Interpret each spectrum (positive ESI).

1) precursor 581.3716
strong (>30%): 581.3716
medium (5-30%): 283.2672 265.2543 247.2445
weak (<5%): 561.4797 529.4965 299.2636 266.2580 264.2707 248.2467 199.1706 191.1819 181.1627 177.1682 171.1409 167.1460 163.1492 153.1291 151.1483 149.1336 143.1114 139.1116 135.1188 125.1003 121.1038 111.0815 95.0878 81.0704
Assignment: Ion formula probably C32H53O9+. A better scan would help confirm this. RT 10.2 min.

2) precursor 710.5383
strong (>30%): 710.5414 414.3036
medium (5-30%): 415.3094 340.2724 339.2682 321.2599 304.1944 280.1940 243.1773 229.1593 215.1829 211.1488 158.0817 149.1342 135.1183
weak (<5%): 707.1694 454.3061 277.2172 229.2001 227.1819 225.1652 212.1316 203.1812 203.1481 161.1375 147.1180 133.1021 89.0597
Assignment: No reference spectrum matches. Formula: undetermined. By mass alone: 158.0817 C7H12NO3+, 89.0597 C4H9O2+. RT 10.3 min.

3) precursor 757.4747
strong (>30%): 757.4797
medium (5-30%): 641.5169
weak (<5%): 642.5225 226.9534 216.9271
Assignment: Ion formula probably C39H70N2O10P+. A better scan would help confirm this. RT 11.1 min.

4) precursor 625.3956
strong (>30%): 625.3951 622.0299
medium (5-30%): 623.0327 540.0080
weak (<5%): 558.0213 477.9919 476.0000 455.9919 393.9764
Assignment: Ion formula probably C32H58NaO10+. This ion alone may not settle the call. RT 11.5 min.

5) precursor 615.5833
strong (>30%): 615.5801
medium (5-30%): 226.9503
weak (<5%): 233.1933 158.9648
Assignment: Reads as inorganic or metal-containing ion. A better scan would help confirm this. RT 11.6 min.

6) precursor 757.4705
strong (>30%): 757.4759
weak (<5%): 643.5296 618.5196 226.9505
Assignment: Ion formula probably C38H70NaO13+. This ion alone may not settle the call. RT 11.7 min.

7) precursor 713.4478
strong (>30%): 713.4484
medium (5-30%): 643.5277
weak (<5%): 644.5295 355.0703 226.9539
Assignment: Ion formula probably C36H66NaO12+. This ion alone may not settle the call. RT 11.7 min.

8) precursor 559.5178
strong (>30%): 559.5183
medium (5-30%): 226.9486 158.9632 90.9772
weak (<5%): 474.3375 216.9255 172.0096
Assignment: Reads as inorganic or metal-containing ion. RT 12.0 min.

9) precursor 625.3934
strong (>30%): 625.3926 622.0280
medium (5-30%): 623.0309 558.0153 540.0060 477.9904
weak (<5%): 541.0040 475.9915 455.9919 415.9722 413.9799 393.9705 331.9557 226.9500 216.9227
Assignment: Composition C32H58NaO10+; not identified further. This ion alone may not settle the call. Much of the strong signal is not assigned to this ion. RT 12.1 min.

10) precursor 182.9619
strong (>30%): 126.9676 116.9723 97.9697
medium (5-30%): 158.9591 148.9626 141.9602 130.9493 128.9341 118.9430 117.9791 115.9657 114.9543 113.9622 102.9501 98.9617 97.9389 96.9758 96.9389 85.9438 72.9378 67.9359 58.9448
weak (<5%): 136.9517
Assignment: Reads as inorganic or metal-containing ion. RT 12.2 min.

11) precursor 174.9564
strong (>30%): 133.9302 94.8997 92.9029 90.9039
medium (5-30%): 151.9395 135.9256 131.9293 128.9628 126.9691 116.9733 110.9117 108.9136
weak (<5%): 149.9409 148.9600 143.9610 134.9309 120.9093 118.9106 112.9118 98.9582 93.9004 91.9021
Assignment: Reads as inorganic or metal-containing ion. RT 12.2 min.

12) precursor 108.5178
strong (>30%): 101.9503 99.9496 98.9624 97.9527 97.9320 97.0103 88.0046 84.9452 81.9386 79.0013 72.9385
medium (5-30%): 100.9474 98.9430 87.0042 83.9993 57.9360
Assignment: Reads as inorganic or metal-containing ion. RT 12.2 min.

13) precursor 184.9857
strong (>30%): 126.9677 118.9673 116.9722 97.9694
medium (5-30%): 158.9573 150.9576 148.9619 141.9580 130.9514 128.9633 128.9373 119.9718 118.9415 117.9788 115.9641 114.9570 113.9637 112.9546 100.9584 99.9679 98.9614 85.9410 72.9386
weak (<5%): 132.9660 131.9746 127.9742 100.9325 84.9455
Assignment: Reads as inorganic or metal-containing ion. RT 12.2 min.

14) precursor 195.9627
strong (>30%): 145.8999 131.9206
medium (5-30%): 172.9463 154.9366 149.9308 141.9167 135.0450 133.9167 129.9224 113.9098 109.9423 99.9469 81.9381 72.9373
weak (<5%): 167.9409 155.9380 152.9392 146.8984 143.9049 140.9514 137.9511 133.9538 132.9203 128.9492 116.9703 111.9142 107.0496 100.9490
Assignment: Reads as inorganic or metal-containing ion. RT 12.3 min.

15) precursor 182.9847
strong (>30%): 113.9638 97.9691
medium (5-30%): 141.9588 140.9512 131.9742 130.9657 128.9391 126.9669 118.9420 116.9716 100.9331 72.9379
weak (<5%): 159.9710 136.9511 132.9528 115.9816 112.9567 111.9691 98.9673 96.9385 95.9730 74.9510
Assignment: Reads as inorganic or metal-containing ion. RT 12.3 min.

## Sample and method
Organism: Homo sapiens
Instrument: maXis
Preparation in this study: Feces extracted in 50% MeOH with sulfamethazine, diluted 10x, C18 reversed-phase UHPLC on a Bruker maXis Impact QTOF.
Method: C18 RP-UHPLC, Bruker maXis Impact
Treatment: with buffer
Clinical group: HIV infection with opioid and methamphetamine addiction
Extract: 50% methanol
Material: feces
Study: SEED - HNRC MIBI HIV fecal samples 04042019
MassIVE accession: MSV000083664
